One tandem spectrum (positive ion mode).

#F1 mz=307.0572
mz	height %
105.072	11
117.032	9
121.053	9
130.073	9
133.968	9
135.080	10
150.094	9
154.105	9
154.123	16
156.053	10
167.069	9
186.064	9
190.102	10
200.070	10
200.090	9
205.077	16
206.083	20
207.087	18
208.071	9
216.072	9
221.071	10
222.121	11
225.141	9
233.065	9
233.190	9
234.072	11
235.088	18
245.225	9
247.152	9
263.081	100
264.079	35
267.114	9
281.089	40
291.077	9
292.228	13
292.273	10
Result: Composition C16H12NaO5+; not identified further. This ion alone may not settle the call. Much of the strong signal is not assigned to this ion. Elutes at 311 s.

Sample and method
Organisms in the study include: Homo sapiens, Rattus norvegicus
Instrument: maXis
Preparation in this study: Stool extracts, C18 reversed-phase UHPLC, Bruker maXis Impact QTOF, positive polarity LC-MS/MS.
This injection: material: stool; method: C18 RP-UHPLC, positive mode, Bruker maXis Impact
Study: Global Stool Dataset - C18-LC-MS/MS Positive polarity
Repository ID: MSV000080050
